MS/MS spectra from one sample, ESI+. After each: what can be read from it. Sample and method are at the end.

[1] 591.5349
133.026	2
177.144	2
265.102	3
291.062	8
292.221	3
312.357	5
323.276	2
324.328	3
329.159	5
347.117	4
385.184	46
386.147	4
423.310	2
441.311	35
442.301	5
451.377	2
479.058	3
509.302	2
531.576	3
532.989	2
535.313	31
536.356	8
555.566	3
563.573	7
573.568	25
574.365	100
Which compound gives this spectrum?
Best ion formula, uncertain: C36H72NaO4+. Another ion of the same compound would help confirm this. Much of the strong signal is not assigned to this ion. RT 1496 s.

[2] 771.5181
194.941	100
507.351	2
515.317	4
577.506	82 C33H69O7+
599.507	93 C39H67O4+
617.568	10
Annotation?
Best ion formula, uncertain: C40H77NaO10P+. RT 1034 s.

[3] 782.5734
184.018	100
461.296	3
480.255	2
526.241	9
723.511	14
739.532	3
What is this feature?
Best ion formula, uncertain: C44H81NO8P+. This scan alone may not settle the call. Much of the strong signal is not assigned to this ion. RT 1087 s.

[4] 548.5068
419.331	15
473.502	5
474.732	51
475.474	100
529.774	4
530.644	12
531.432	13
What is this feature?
Best ion formula, uncertain: C35H66NO3+. This scan alone may not settle the call. RT 1414 s.

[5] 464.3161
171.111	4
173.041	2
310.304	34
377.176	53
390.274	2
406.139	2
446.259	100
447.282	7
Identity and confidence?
The ion is C23H47NO6P+. This scan alone may not settle the call. Much of the strong signal is not assigned to this ion. RT 536 s.

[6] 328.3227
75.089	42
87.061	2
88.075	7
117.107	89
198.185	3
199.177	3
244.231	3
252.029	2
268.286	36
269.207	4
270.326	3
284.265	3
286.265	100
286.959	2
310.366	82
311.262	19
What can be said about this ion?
Best ion formula, uncertain: C20H42NO2+. Much of the strong signal is not assigned to this ion. RT 1688 s.

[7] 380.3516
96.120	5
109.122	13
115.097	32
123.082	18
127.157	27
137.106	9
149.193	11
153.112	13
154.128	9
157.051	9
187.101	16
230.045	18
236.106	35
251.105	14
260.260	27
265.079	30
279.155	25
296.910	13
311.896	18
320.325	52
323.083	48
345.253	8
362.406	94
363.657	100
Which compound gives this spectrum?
Best ion formula, uncertain: C22H47NNaO2+. Another ion of the same compound would help confirm this. Much of the strong signal is not assigned to this ion. RT 878 s.

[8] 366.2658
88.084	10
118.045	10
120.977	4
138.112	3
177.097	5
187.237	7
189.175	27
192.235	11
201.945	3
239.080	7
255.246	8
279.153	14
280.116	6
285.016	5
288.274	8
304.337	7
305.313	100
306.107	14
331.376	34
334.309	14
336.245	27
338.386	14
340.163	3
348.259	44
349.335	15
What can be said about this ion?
Best ion formula, uncertain: C21H36NO4+. Much of the strong signal is not assigned to this ion. RT 375 s.

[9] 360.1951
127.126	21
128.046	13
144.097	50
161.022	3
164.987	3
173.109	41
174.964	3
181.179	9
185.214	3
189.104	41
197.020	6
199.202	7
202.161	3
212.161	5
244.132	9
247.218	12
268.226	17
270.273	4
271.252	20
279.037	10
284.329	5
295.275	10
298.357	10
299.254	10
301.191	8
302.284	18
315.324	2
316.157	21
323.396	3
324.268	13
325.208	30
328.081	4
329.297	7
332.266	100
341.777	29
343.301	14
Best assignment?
The ion is C20H22N7+. This scan alone may not settle the call. Much of the strong signal is not assigned to this ion. RT 180 s.

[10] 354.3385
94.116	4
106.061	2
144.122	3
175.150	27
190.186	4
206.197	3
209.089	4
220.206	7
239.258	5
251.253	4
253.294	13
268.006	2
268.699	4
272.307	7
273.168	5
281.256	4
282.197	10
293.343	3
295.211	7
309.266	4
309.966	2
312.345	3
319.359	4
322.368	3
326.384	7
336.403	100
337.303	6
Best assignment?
Best ion formula, uncertain: C22H44NO2+. Much of the strong signal is not assigned to this ion. RT 447 s.

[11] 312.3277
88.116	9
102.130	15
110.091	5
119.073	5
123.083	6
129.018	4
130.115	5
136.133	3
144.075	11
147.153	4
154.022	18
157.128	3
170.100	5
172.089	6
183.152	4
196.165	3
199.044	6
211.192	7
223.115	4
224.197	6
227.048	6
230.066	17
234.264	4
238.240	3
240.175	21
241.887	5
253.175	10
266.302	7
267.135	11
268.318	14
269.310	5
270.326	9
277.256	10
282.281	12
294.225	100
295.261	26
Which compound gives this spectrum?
Best ion formula, uncertain: C20H42NO+. Another ion of the same compound would help confirm this. Much of the strong signal is not assigned to this ion. RT 1623 s.

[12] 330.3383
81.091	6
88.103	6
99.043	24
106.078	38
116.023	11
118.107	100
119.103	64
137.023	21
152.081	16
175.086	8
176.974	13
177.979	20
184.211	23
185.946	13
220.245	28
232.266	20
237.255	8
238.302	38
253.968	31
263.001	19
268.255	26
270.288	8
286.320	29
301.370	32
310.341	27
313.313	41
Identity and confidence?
Best ion formula, uncertain: C20H44NO2+. Much of the strong signal is not assigned to this ion. RT 1168 s.

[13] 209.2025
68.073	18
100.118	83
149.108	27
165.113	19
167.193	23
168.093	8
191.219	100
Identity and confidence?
The ion is C13H25N2+. This scan alone may not settle the call. Much of the strong signal is not assigned to this ion. RT 819 s.

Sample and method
Organism or sample type: Homo sapiens
Mass spectrometer: LTQ Orbitrap Velos
Treatment: viral protein orf10 plasmid
Material: cells
Strain: HEK293T
Time: 48 h
Data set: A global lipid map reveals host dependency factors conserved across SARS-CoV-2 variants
